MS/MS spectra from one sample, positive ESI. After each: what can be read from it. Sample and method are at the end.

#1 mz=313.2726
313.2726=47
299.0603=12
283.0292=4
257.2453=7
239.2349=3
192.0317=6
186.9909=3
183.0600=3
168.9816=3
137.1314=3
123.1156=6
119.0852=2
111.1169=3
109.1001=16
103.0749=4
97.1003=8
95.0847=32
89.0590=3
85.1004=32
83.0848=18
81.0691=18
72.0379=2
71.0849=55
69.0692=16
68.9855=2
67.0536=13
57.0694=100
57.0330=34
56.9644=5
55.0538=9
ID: Probably MG 16:0, C19H38O4, as [M+H-H2O]+. RT = 105 s.
Peak formulas, by exact mass: 55.0538 C4H7+ | 57.0330 C3H5O+ | 57.0694 C4H9+ | 67.0536 C5H7+ | 69.0692 C5H9+ | 71.0849 C5H11+ | 81.0691 C6H9+ | 83.0848 C6H11+ | 85.1004 C6H13+ | 95.0847 C7H11+ | 97.1003 C7H13+ | 103.0749 C5H11O2+ | 109.1001 C8H13+ | 123.1156 C9H15+ | 257.2453 C16H33O2+ (loss of C3H4O) | 313.2726 C19H37O3+ (precursor)

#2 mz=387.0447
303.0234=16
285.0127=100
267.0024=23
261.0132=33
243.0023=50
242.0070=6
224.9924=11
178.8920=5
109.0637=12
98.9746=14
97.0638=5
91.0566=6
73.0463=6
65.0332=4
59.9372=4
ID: Precursor loses C6H10O5 to 224.9924. Ranked ion formulas (unconfirmed): C12H16N2NaO9S+, score 0.66. The first would be C12H16N2O9S as [M+Na]+. Under C12H16N2NaO9S+: main product ions: 303.0234 C8H12N2NaO7S+, 285.0127 C8H10N2NaO6S+, 267.0024 C8H8N2NaO5S+, 242.0070 C7H9NNaO5S+, 224.9924 C6H6N2NaO4S+, 109.0637 C7H9O+, 98.9746 H3O4S+, 97.0638 C6H9O+, 91.0566 C4H11S+. RT = 142 s

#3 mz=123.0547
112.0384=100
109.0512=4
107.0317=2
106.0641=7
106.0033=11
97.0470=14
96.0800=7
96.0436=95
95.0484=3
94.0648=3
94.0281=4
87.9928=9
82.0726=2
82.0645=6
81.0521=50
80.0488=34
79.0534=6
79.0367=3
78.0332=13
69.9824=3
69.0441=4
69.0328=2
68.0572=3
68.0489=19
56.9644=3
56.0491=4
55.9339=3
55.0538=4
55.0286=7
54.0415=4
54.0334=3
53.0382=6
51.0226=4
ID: Likely formula C6H6N2O ([M+H]+, ion C6H7N2O+). Some main peaks are unassigned, so the spectrum may be mixed. RT = 125 s

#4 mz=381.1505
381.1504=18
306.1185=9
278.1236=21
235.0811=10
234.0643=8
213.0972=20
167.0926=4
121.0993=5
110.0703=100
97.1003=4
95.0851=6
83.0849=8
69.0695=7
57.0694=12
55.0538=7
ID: Ion formula probably C15H21N6O6+. RT = 122 s.
Peak formulas, by exact mass: 55.0538 C4H7+ | 57.0694 C4H9+ | 69.0695 C5H9+ | 83.0849 C6H11+ | 95.0851 C7H11+ | 97.1003 C7H13+ | 110.0703 C5H8N3+ | 213.0972 C8H13N4O3+ | 234.0643 C14H8N3O+ | 235.0811 C10H11N4O3+ | 381.1504 C15H21N6O6+ (precursor)

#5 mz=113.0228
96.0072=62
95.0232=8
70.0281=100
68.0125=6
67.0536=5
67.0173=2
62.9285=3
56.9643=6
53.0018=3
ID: Ion formula probably C5H5O3+. Some main peaks are unassigned, so the spectrum may be mixed. RT = 155 s

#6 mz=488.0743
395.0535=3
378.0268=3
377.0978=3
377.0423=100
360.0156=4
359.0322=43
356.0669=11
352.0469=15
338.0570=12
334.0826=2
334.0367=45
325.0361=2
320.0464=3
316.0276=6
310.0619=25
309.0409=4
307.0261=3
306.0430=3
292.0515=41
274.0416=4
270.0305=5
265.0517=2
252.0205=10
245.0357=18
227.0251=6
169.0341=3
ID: Precursor loses C5H7NO3 to 359.0322. Ranked ion formulas (unconfirmed): C21H18N3O9S+, score 0.11. RT = 135 s

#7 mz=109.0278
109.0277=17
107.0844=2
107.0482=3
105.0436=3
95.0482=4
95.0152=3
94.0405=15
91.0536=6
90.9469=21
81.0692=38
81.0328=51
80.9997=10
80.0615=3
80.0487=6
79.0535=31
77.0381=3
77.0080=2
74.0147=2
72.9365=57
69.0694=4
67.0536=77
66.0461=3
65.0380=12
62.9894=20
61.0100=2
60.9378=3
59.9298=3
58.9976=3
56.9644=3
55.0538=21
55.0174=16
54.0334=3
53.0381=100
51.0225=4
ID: Ion formula probably C6H5O2+. Some main peaks are unassigned, so the spectrum may be mixed. RT = 166 s

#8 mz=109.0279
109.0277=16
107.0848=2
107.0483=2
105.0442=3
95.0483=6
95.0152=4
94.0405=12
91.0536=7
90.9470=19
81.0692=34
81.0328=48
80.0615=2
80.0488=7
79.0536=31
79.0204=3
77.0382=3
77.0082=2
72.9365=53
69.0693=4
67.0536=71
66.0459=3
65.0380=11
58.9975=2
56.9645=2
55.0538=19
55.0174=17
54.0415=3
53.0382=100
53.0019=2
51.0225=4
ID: Ion formula probably C6H5O2+. RT = 122 s

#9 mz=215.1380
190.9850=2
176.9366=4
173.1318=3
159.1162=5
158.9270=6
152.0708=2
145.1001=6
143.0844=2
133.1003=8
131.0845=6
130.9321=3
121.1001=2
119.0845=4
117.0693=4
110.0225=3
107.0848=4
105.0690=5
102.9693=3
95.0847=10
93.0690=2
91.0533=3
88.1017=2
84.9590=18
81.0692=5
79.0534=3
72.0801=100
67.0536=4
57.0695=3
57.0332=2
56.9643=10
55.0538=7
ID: Likely formula C10H18N2O3 ([M+H]+, ion C10H19N2O3+). A better scan would help confirm this. RT = 168 s.
Peak formulas, by exact mass: 55.0538 C4H7+ | 67.0536 C5H7+ | 72.0801 C4H10N+ | 81.0692 C6H9+ | 95.0847 C7H11+ | 105.0690 C8H9+ | 107.0848 C8H11+ | 117.0693 C9H9+ (loss of CH10N2O3) | 119.0845 C9H11+ (loss of CH8N2O3)

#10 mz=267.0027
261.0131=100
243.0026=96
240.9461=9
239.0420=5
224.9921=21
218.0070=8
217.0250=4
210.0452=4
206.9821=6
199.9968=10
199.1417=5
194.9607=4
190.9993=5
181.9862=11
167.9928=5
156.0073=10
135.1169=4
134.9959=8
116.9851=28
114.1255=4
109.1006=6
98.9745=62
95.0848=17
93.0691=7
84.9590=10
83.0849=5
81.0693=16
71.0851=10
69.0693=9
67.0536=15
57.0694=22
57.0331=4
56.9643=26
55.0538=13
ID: Reads as calcium adduct ion (CaC7H7N4O5+). RT = 138 s

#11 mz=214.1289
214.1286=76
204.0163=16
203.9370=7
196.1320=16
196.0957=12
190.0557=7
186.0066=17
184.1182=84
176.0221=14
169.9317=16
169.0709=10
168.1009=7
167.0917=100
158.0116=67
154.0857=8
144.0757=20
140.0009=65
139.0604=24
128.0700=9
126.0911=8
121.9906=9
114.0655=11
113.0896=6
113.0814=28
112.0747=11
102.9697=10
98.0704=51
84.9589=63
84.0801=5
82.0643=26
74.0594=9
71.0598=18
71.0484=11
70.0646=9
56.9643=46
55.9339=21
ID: Precursor loses CH2O to 184.1182. Small ions: 169.0709 C6H9N4O2+, 168.1009 C9H14NO2+, 167.0917 C7H11N4O+, 154.0857 C8H12NO2+, 144.0757 C5H10N3O2+, 139.0604 C5H7N4O+, 114.0655 C4H8N3O+, 113.0814 C4H9N4+, 98.0704 C4H8N3+, 84.0801 C5H10N+, 82.0643 C5H8N+, 71.0598 C3H7N2+. RT = 154 s

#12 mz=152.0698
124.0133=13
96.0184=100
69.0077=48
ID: Ion formula C8H10NO2+; adduct and structure open. A better scan would help confirm this. Some main peaks are unassigned, so the spectrum may be mixed. RT = 131 s

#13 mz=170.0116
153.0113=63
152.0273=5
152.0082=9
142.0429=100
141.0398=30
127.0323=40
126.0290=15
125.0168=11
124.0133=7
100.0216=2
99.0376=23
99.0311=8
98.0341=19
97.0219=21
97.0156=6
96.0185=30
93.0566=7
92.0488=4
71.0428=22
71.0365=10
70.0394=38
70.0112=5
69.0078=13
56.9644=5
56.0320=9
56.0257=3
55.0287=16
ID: Small ions: 96.0185 C3H2N3O+, 70.0394 C2H4N3+, 69.0078 C2HN2O+, 55.0287 C2H3N2+. RT = 139 s

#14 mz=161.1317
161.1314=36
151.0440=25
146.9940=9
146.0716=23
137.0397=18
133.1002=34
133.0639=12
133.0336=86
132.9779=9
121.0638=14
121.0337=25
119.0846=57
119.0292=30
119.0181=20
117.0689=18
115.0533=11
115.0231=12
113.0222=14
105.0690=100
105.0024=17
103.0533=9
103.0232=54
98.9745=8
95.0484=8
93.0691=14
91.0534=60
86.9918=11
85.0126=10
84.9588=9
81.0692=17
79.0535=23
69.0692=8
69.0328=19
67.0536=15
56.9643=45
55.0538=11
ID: Ion formula C12H17+; adduct and structure open. RT = 163 s

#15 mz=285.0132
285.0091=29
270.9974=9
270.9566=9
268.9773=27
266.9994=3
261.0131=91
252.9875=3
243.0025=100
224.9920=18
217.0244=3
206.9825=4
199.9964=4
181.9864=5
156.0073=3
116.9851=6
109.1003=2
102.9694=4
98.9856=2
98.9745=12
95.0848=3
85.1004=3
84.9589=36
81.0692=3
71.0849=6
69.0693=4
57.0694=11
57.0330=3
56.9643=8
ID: Precursor loses C2H2O to 243.0025, C2H4O2 to 224.9920. Small ions: 71.0849 C5H11+, 57.0694 C4H9+. RT = 131 s

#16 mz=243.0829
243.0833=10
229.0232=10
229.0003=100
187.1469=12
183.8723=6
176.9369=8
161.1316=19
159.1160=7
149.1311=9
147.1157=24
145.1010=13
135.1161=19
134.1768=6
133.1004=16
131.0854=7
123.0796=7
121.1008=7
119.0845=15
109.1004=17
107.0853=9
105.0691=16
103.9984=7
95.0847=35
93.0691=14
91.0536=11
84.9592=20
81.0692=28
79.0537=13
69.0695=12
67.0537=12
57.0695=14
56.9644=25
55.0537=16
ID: Small ions: 119.0845 C9H11+, 105.0691 C8H9+, 93.0691 C7H9+, 91.0536 C7H7+, 81.0692 C6H9+, 79.0537 C6H7+, 69.0695 C5H9+, 67.0537 C5H7+, 57.0695 C4H9+, 55.0537 C4H7+. RT = 146 s

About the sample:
Organism or sample type: Homo sapiens
Instrument: Orbitrap Fusion Lumos
This injection: group: suite 1 material A; material: plasma (NIST RM 8231 suite); extract: cold ethanol protein precipitation; method: C18 HSS T3, positive mode
Title: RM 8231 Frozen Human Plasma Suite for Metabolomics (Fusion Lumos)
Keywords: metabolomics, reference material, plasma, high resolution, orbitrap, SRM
